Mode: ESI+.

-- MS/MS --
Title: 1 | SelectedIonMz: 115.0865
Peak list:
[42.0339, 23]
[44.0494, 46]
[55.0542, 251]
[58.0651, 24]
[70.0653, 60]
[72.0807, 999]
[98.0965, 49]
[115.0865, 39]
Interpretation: Likely formula C5H10N2O ([M+H]+, ion C5H11N2O+). Estimated probability 0.89. The spectrum may be mixed. It comes off at 1069 s. Collision energy 50.
Peak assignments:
- 44.0494: C2H6N+
- 55.0542: C4H7+
- 70.0653: C4H8N+
- 72.0807: C4H10N+
- 115.0865: C5H11N2O+ (precursor)

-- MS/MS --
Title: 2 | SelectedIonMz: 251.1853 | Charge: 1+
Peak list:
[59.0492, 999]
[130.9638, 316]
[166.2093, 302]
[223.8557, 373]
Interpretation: Ion formula C12H27O5+; adduct and structure open. A better scan would help confirm this. Estimated probability 0.93. It comes off at 1066 s. Collision energy 50.
Peak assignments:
- 59.0492: C3H7O+
Structure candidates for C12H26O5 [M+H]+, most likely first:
- Tetrapropylene glycol, CC(O)COC(C)COC(C)COC(C)CO, p=0.12
- CC(O)COC(C)COCC(C)OCC(C)O, p=0.03
- none of these, p=0.85

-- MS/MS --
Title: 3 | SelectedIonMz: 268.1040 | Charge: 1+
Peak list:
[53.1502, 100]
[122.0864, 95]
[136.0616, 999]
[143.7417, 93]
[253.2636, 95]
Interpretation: Ion formula C10H14N5O4+; adduct and structure open. A better scan would help confirm this. Estimated probability 0.91. It comes off at 1065 s. Collision energy 50.
Peak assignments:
- 136.0616: C5H6N5+
Structure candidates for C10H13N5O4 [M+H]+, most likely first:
- 2-(hydroxymethyl)-5-(2-imino-1H-purin-9-yl)oxolane-3,4-diol, N=c1nc2c(c[nH]1)ncn2C1OC(CO)C(O)C1O, p=0.12
- Adenosine, Nc1ncnc2c1ncn2C1OC(CO)C(O)C1O, p=0.04
- 2-(6-aminopurin-9-yl)oxane-3,4,5-triol, Nc1ncnc2c1ncn2C1OCC(O)C(O)C1O, p=0.04
- none of these, p=0.80

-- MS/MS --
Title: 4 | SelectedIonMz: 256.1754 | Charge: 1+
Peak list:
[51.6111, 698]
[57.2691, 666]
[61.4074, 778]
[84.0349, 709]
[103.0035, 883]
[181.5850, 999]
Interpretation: Ion formula probably C10H26NO6+. This ion alone may not settle the call. Some main peaks are unassigned, so the spectrum may be mixed. It comes off at 1066 s. Collision energy 50.

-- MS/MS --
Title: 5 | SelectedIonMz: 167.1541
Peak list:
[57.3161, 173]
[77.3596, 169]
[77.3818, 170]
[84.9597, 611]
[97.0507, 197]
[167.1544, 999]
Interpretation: Ion formula probably C10H19N2+. A better scan would help confirm this. Some main peaks are unassigned, so the spectrum may be mixed. It comes off at 1071 s. Collision energy 50.

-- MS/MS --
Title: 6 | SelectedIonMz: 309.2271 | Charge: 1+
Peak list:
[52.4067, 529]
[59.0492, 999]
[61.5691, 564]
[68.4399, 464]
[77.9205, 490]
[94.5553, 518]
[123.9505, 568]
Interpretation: Ion formula probably C15H33O6+. A better scan would help confirm this. Some main peaks are unassigned, so the spectrum may be mixed. It comes off at 1069 s. Collision energy 50.

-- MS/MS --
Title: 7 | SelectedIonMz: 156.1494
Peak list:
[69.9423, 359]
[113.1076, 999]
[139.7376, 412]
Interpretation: Likely formula C8H17N3 ([M+H]+, ion C8H18N3+). A better scan would help confirm this. Estimated probability 0.83. It comes off at 1068 s. Collision energy 50.
Peak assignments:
- 113.1076: C6H13N2+

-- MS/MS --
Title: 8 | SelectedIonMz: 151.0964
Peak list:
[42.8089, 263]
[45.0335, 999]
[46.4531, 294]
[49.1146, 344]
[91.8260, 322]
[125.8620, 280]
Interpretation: Ion formula C6H15O4+; adduct and structure open. A better scan would help confirm this. Some main peaks are unassigned, so the spectrum may be mixed. The spectrum may be mixed. It comes off at 1069 s. Collision energy 50.

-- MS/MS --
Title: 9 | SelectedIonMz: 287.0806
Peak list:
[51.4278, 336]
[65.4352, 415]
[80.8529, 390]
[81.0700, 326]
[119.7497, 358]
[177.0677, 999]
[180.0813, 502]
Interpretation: Likely CCC1(COP(C)(=O)OC)COP(C)(=O)OC1 (C9H20O6P2, [M+H]+). It comes off at 1067 s. Collision energy 50.

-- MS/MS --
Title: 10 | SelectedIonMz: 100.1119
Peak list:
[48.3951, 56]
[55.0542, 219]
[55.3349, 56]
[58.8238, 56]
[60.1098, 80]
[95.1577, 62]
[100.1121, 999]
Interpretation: Ion formula C6H14N+; adduct and structure open. A better scan would help confirm this. It comes off at 1066 s. Collision energy 50.

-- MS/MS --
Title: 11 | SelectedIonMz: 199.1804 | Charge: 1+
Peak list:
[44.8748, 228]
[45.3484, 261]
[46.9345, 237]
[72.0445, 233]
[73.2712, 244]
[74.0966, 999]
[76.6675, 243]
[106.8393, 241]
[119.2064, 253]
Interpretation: Ion formula probably C11H23N2O+. Some main peaks are unassigned, so the spectrum may be mixed. It comes off at 1068 s. Collision energy 50.

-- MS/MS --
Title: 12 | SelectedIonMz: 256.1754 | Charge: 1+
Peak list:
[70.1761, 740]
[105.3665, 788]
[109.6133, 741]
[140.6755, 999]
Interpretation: Ion formula probably C10H26NO6+. This ion alone may not settle the call. Some main peaks are unassigned, so the spectrum may be mixed. It comes off at 1071 s. Collision energy 50.

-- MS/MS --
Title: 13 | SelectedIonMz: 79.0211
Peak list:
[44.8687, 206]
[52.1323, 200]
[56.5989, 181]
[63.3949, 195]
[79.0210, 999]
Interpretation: Ion formula C2H7OS+; adduct and structure open. A better scan would help confirm this. It comes off at 1070 s. Collision energy 50.

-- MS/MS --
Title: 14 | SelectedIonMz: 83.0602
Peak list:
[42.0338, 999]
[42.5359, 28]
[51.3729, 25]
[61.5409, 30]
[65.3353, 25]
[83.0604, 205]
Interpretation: Ion formula C4H7N2+; adduct and structure open. A better scan would help confirm this. Estimated probability 0.97. It comes off at 1071 s. Collision energy 50.
Peak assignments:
- 42.0338: C2H4N+
- 83.0604: C4H7N2+ (precursor)

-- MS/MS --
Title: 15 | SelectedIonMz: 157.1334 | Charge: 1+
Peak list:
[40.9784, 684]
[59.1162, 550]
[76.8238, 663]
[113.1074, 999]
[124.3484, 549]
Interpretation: Ion formula C8H17N2O+; adduct and structure open. A better scan would help confirm this. Some main peaks are unassigned, so the spectrum may be mixed. It comes off at 1068 s. Collision energy 50.

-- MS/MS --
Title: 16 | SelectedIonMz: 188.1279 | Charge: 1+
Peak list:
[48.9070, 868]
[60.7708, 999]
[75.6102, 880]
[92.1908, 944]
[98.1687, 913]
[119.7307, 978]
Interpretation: Ion formula probably C9H18NO3+. A better scan would help confirm this. Some main peaks are unassigned, so the spectrum may be mixed. It comes off at 1067 s. Collision energy 50.

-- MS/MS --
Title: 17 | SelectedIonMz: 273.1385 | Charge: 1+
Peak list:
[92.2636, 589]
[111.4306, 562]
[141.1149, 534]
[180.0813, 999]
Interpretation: Ion formula C19H17N2+; adduct and structure open. A better scan would help confirm this. Some main peaks are unassigned, so the spectrum may be mixed. The spectrum may be mixed. It comes off at 1070 s. Collision energy 50.

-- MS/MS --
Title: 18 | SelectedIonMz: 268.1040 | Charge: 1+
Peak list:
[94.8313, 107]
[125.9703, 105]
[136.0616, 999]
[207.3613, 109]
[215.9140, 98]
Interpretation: Ion formula C10H14N5O4+; adduct and structure open. A better scan would help confirm this. Estimated probability 0.92. It comes off at 1070 s. Collision energy 50.
Peak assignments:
- 136.0616: C5H6N5+
Structure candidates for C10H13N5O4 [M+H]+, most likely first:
- 2-(hydroxymethyl)-5-(2-imino-1H-purin-9-yl)oxolane-3,4-diol, N=c1nc2c(c[nH]1)ncn2C1OC(CO)C(O)C1O, p=0.12
- Adenosine, Nc1ncnc2c1ncn2C1OC(CO)C(O)C1O, p=0.04
- 2-(6-aminopurin-9-yl)oxane-3,4,5-triol, Nc1ncnc2c1ncn2C1OCC(O)C(O)C1O, p=0.04
- none of these, p=0.80

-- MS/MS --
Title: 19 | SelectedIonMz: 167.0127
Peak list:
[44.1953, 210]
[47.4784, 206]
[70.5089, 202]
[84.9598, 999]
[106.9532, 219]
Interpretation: Reads as calcium adduct ion (CaC5H7N2O2+). A better scan would help confirm this. Estimated probability 0.85. The spectrum may be mixed. It comes off at 1067 s. Collision energy 50.

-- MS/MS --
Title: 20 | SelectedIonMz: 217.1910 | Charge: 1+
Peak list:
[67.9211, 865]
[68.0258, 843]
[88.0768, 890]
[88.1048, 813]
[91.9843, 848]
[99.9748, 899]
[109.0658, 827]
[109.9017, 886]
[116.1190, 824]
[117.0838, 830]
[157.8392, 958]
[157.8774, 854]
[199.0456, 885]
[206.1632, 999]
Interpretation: Ion formula probably C11H25N2O2+. This ion alone may not settle the call. Some main peaks are unassigned, so the spectrum may be mixed. It comes off at 1068 s. Collision energy 50.

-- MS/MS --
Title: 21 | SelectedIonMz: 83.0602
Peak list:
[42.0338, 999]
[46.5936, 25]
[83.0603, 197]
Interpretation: Ion formula C4H7N2+; adduct and structure open. A better scan would help confirm this. Estimated probability 0.98. It comes off at 1066 s. Collision energy 50.
Peak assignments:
- 42.0338: C2H4N+
- 83.0603: C4H7N2+ (precursor)

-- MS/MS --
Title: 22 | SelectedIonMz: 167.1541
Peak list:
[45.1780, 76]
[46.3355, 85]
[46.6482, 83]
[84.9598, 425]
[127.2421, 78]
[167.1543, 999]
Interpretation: Ion formula probably C10H19N2+. A better scan would help confirm this. It comes off at 1066 s. Collision energy 50.

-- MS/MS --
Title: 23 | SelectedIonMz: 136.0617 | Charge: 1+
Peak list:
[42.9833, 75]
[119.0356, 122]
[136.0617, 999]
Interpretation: Ion formula C5H6N5+; adduct and structure open. A better scan would help confirm this. Estimated probability 0.98. It comes off at 1066 s. Collision energy 50.
Peak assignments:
- 119.0356: C5H3N4+
- 136.0617: C5H6N5+ (precursor)

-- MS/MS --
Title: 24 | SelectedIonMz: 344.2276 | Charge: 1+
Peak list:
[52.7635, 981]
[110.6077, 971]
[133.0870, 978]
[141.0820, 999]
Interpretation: Ion formula probably C14H34NO8+. A better scan would help confirm this. Some main peaks are unassigned, so the spectrum may be mixed. It comes off at 1069 s. Collision energy 50.

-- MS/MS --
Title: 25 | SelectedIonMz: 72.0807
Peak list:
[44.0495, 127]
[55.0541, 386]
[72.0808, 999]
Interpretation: Likely formula C4H9N ([M+H]+, ion C4H10N+). Estimated probability 0.88. It comes off at 1069 s. Collision energy 50.
Peak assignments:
- 44.0495: C2H6N+
- 55.0541: C4H7+
- 72.0808: C4H10N+ (precursor)
Structure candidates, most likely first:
- Pyrrolidine, C1CCNC1 as [M+H]+, p=0.22
- 1-aminobutan-2-ol, CCC(O)CN as [M+H-H2O]+, p=0.03
- none of these, p=0.75

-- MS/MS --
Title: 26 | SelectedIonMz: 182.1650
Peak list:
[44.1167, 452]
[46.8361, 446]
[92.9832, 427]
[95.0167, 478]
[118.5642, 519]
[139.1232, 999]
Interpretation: Ion formula probably C10H20N3+. Some main peaks are unassigned, so the spectrum may be mixed. It comes off at 1068 s. Collision energy 50.

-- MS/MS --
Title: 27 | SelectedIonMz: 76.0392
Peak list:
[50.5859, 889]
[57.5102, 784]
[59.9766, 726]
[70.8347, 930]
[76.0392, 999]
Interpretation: Ion formula probably C2H6NO2+. A better scan would help confirm this. Some main peaks are unassigned, so the spectrum may be mixed. It comes off at 1070 s. Collision energy 50.

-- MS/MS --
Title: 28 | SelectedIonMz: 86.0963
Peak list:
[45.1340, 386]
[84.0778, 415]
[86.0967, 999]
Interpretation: Ion formula C5H12N+; adduct and structure open. Possibly formed in the source. It comes off at 1066 s. Collision energy 50.

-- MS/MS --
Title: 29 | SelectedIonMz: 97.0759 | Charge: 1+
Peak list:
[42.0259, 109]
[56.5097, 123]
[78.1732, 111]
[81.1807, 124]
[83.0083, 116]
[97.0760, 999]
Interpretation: Ion formula probably C5H9N2+. This ion alone may not settle the call. It comes off at 1066 s. Collision energy 50.

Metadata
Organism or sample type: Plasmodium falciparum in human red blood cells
Mass spectrometer: Thermo Orbitrap Exploris 240
Material: red blood cells
Health: infected
Time: 12 h
Strain: PfD7-GFP
Dose: 41 µM
Sample: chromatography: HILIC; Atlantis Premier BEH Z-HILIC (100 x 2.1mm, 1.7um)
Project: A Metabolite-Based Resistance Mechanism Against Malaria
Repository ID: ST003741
